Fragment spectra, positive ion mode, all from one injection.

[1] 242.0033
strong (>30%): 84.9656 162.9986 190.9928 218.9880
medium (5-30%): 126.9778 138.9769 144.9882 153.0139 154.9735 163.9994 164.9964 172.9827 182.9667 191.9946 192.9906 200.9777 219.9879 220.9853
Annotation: Likely inorganic or metal-containing ion. Estimated probability 0.80. Eluted at 0.3 min.

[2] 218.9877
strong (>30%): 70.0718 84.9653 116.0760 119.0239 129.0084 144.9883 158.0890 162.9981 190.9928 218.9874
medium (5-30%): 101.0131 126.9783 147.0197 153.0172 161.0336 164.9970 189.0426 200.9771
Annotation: Precursor loses H2O to 200.9771, CO to 190.9928, C2H2O3 to 144.9883. Formula: undetermined. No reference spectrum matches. Eluted at 0.3 min.

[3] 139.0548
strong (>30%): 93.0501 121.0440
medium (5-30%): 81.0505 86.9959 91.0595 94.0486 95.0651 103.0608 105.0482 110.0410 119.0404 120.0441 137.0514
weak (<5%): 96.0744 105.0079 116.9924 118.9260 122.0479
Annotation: Precursor loses H2O to 121.0440, CO2 to 95.0651, CH2O2 to 93.0501. Formula candidates: C3H11N2O2S+ (31% of fragment height). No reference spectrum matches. Eluted at 0.4 min.

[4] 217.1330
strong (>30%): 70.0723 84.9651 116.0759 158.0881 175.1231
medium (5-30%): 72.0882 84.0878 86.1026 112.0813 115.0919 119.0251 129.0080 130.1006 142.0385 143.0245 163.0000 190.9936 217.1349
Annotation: Precursor loses C2H2O to 175.1231. Formula: undetermined. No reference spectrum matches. Eluted at 0.4 min.

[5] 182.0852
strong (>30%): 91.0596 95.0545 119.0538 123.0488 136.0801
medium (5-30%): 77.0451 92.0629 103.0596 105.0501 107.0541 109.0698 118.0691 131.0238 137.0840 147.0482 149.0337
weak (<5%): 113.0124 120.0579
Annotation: Precursor loses CH2O2 to 136.0801, C2H5NO2 to 107.0541. Formula candidates: C6H16NO3S+ (57% of fragment height). Top candidate: [M+H]+ of C6H15NO3S. Under C6H16NO3S+: peaks explained: 147.0482 C6H11O2S+, 136.0801 C5H14NOS+, 123.0488 C4H11O2S+, 119.0538 C5H11OS+, 118.0691 C5H12NS+, 107.0541 C4H11OS+, 103.0596 C5H11S+, 91.0596 C4H11S+. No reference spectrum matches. Eluted at 0.5 min.

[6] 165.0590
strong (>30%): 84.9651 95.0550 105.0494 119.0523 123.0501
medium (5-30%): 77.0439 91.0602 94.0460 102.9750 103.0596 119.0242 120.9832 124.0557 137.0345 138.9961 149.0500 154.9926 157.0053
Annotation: Likely inorganic or metal-containing ion. A better scan would help confirm this. Estimated probability 0.75. Eluted at 0.5 min.

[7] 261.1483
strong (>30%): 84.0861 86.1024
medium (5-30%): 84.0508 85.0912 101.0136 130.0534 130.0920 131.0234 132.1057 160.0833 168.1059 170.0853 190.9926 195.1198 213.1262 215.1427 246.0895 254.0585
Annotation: Ion formula probably C11H21N2O5+. A better scan would help confirm this. Some main peaks are unassigned, so the spectrum may be mixed. Eluted at 0.6 min.

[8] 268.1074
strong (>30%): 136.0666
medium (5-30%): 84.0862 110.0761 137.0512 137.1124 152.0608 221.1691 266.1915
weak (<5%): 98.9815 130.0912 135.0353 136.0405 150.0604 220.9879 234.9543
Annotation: Ion formula probably C10H14N5O4+. A better scan would help confirm this. Some main peaks are unassigned, so the spectrum may be mixed. Eluted at 0.6 min.

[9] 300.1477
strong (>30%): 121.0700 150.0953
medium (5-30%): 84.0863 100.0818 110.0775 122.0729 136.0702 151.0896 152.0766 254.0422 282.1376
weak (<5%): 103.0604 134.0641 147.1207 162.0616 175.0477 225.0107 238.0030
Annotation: Ion formula probably C14H22NO6+. A better scan would help confirm this. Eluted at 0.6 min.

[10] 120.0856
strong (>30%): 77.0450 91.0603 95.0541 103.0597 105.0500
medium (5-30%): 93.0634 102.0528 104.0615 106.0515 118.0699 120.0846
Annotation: Ion formula probably C5H14NS+. This spectrum alone may not be enough to confirm it. Some main peaks are unassigned, so the spectrum may be mixed. Eluted at 0.7 min.

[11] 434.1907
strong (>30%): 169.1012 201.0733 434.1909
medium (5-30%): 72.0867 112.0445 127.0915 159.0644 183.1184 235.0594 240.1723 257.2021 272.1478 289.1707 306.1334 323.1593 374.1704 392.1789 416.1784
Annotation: C17H32N5O4S2+; most likely C17H31N5O4S2 as [M+H]+. No structure assigned. Estimated probability 0.83. Eluted at 0.7 min.
Peaks:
434.1909 = C17H32N5O4S2+ (precursor)
416.1784 = C17H30N5O3S2+
392.1789 = C15H30N5O3S2+
374.1704 = C15H28N5O2S2+
323.1593 = C12H27N4O2S2+
306.1334 = C12H24N3O2S2+
289.1707 = C12H25N4O2S+
240.1723 = C12H22N3O2+
201.0733 = C13H13S+
183.1184 = C14H15+
169.1012 = C13H13+

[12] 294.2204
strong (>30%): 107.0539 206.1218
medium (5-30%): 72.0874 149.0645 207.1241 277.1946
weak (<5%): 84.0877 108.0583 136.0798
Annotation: Ion formula probably C16H28N3O2+. Some main peaks are unassigned, so the spectrum may be mixed. Eluted at 0.8 min.

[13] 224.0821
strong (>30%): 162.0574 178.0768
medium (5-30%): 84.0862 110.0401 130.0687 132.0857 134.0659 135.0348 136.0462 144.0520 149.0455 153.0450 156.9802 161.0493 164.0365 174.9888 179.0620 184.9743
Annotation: Precursor loses CH3NO to 179.0620, CH2O2 to 178.0768. Formula: undetermined. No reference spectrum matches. Eluted at 0.9 min.

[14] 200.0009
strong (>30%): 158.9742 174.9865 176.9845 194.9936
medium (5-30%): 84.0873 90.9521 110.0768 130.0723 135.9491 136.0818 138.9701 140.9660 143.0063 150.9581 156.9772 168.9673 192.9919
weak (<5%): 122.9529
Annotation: Likely inorganic or metal-containing ion. Estimated probability 0.80. Eluted at 1.0 min.

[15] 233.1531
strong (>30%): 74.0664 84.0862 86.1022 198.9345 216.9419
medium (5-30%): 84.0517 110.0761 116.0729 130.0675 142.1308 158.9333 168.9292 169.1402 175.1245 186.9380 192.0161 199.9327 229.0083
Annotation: Ion formula probably C10H21N2O4+. A better scan would help confirm this. Some main peaks are unassigned, so the spectrum may be mixed. Eluted at 1.0 min.

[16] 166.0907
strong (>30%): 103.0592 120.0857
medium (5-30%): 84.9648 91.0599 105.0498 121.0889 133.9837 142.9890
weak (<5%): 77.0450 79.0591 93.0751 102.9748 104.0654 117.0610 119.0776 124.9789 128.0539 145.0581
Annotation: Precursor loses CH2O2 to 120.0857. Formula candidates: C6H16NO2S+ (45% of fragment height). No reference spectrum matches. Eluted at 1.2 min.

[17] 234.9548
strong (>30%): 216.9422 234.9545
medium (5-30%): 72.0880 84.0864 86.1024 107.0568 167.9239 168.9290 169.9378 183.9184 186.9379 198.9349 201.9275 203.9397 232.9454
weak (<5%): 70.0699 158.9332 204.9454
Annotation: Likely inorganic or metal-containing ion. Estimated probability 0.80. Eluted at 1.3 min.

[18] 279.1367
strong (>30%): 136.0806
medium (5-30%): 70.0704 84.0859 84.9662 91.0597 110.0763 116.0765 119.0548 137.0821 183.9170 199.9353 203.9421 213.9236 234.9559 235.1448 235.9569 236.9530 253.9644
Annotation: Ion formula probably C14H19N2O4+. A better scan would help confirm this. Some main peaks are unassigned, so the spectrum may be mixed. Eluted at 1.5 min.

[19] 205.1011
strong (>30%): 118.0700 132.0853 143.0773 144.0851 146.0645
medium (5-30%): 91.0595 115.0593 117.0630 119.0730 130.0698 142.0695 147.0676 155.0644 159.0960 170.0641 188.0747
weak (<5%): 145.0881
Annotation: C11H13N2O2+; most likely C11H12N2O2 as [M+H]+. No structure assigned. Some main peaks are unassigned, so the spectrum may be mixed. Eluted at 1.7 min.

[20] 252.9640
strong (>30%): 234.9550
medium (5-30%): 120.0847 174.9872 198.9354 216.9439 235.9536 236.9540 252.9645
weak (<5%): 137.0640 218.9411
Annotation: Likely inorganic or metal-containing ion. Estimated probability 0.80. Eluted at 1.8 min.

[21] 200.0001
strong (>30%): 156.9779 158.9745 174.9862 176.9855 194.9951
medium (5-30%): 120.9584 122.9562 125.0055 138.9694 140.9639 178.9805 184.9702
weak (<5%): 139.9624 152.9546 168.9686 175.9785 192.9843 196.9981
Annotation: Likely inorganic or metal-containing ion. Estimated probability 0.80. Eluted at 1.9 min.

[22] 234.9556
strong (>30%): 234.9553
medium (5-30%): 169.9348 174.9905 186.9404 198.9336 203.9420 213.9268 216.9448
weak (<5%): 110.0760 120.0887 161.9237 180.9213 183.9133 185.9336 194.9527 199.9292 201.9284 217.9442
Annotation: Likely inorganic or metal-containing ion. Estimated probability 0.80. Eluted at 2.0 min.

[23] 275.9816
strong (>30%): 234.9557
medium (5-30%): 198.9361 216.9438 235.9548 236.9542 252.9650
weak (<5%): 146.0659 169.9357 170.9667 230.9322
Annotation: Likely inorganic or metal-containing ion. Estimated probability 0.80. Eluted at 2.2 min.

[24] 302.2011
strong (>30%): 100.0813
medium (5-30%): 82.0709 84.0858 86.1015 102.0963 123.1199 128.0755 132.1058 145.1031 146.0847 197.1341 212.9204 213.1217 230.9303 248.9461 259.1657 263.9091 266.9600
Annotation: Formula: undetermined. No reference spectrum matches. Eluted at 2.2 min.

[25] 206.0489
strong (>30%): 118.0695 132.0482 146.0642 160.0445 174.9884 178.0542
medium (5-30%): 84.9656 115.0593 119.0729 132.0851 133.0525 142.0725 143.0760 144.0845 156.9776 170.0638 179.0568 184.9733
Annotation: Precursor loses CO to 178.0542, CH2O2 to 160.0445, C2H2O3 to 132.0482. Formula candidates: C7H12NO4S+ (46% of fragment height). Top candidate: [M+H]+ of C7H11NO4S. Under C7H12NO4S+: assigned ions: 178.0542 C6H12NO3S+, 160.0445 C6H10NO2S+, 132.0482 C5H10NOS+, 118.0695 C5H12NS+, 115.0593 C6H11S+. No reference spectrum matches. Eluted at 2.4 min.

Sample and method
Organism: Mus musculus
Instrument: impact
Study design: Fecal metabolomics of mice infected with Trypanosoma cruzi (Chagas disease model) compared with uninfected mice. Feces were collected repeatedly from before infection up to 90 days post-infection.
This injection: health: healthy; infection phase: post; method: LC-MS C18 positive ESI, maXis Impact; latitude and longitude as deposited: 32.84 N, 117.26 W; time: day 49 post-infection; material: feces; extract: 50% methanol; treatment: uninfected control
